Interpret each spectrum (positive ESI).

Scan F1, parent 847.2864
519.230 100
259.093 76
277.103 54
847.286 32 C32H48N8O17P+ (precursor)
474.189 26
372.177 24
215.138 24
749.310 24 C32H45N8O13+ (loss of H3PO4)
225.123 23
243.133 23
520.233 22
354.167 21
241.082 15
328.119 15
603.243 15
276.132 14
197.128 13
148.059 12 C5H10NO4+
ID: C32H48N8O17P+; most likely C32H47N8O17P as [M+H]+. No structure assigned. This scan alone may not settle the call. RT = 50 s

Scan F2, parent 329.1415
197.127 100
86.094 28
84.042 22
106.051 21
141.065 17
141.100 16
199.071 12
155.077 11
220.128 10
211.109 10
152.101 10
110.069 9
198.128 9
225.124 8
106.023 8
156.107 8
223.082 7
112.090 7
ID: Unassigned. RT = 90 s

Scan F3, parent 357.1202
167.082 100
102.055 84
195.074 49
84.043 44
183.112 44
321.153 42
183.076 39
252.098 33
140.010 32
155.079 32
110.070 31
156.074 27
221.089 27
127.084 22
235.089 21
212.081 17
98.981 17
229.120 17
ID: By mass alone: 102.055 C4H8NO2+. RT = 92 s

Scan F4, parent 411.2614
213.124 100 C10H17N2O3+
116.069 16 C5H10NO2+
214.126 10
171.150 9
ID: Likely CC(C)C(N)C(=O)NC(C(=O)N1CCCC1C(=O)N1CCCC1C(=O)O)C(C)C or a close isomer (C20H34N4O5, [M+H]+). Likely class: Polypeptides. RT = 136 s.
Chance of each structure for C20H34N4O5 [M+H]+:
CC(C)C(N)C(=O)NC(C(=O)N1CCCC1C(=O)N1CCCC1C(=O)O)C(C)C 78%
not listed 22%

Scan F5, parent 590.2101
215.138 100 C10H19N2O3+
372.126 89
167.082 83 C8H11N2O2+
243.082 72
148.060 51
219.096 43 C8H15N2O5+
215.087 40
102.051 28
201.119 18
203.107 17
235.120 15
216.144 15
155.082 14
169.129 14
217.116 14 C9H17N2O4+
314.171 13
315.167 13
425.149 13
ID: C23H36N5O11S+; most likely C23H35N5O11S as [M+H]+. No structure assigned. This scan alone may not settle the call. RT = 147 s.
Chance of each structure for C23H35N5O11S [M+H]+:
CSCCC(NC(=O)C1CCC(=O)N1)C(=O)NC(CCC(=O)O)C(=O)NC(C)C(=O)NC(CCC(=O)O)C(=O)O (in silico) 21%
not listed 79%

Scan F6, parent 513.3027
229.154 100 C11H21N2O3+
186.086 53 C7H12N3O3+
158.091 52 C6H12N3O2+
285.155 18 C12H21N4O4+
226.117 17 C10H16N3O3+
230.157 10
141.065 9 C6H9N2O2+
268.128 8 C12H18N3O4+
183.148 6 C10H19N2O+
267.147 5 C17H19N2O+
244.130 5
187.087 5
129.099 4
257.162 4
110.070 4
227.115 4
286.159 4
215.140 4
ID: C23H41N6O7+; most likely C23H40N6O7 as [M+H]+. No structure assigned. RT = 195 s

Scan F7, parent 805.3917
527.284 100
528.287 26
805.397 11 C37H57N8O10S+ (precursor)
430.230 10
323.173 7
226.118 6 C10H16N3O3+
279.118 6
251.121 5
529.290 4
428.216 4
ID: C37H57N8O10S+; most likely C37H56N8O10S as [M+H]+. No structure assigned. This scan alone may not settle the call. RT = 221 s.
Chance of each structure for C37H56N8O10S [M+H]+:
CSCCC(N)C(=O)NC(Cc1ccccc1)C(=O)N1CCCC1C(=O)N1CCCC1C(=O)NC(CCC(N)=O)C(=O)NC(CO)C(=O)NC(C(=O)O)C(C)C (in silico) 15%
not listed 85%

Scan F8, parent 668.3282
358.196 100 C16H28N3O6+
227.102 77 C10H15N2O4+
199.108 38 C9H15N2O3+
622.027 33
243.133 26 C11H19N2O4+
136.075 16 C8H10NO+
359.201 15
244.129 15 C10H18N3O4+
226.153 14 C11H20N3O2+
217.133 14 C13H17N2O+
245.124 13 C9H17N4O4+
261.143 13 C11H21N2O5+
116.070 12 C5H10NO2+
283.143 11 C17H19N2O2+
229.156 11
233.095 10 C17H13O+
120.078 10
228.104 9
ID: C34H46N5O9+; most likely C34H45N5O9 as [M+H]+. No structure assigned. RT = 264 s

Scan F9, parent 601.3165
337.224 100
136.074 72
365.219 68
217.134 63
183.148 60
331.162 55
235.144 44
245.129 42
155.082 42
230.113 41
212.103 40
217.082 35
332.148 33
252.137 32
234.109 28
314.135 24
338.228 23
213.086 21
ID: No annotation. RT = 281 s

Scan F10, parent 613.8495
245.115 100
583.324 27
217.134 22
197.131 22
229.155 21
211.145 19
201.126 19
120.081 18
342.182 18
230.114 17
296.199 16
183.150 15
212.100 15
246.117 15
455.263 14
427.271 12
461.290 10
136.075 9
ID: By mass alone: 120.081 C8H10N+. Possible markers: 120.081 (phenylalanine immonium). RT = 311 s

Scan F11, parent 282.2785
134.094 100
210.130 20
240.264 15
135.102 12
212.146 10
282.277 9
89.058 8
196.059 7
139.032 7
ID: The ion is C18H36NO+. May be an in-source fragment. Much of the strong signal is not assigned to this ion. RT = 397 s

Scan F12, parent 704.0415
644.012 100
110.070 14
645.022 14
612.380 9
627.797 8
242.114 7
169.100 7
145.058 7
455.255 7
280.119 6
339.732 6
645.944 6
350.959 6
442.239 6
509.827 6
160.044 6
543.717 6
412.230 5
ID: Ranked ion formulas (unconfirmed): C19H22ClF3N3O20+ (54% of fragment height). The first would be C19H21ClF3N3O20 as [M+H]+. If C19H22ClF3N3O20+: assigned ions: 644.012 C18H18ClF3NO19+, 169.100 C13H13+, 160.044 C3H9ClF2N3+, 145.058 C3H8F3N2O+, 110.070 C5H8N3+. RT = 450 s

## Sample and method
Sample origin: Staphylococcus aureus
Instrument: impact
Sample: time: 0.75 h; method: positive polarity, MS2; strain: D712; medium: CA-MHB
Title: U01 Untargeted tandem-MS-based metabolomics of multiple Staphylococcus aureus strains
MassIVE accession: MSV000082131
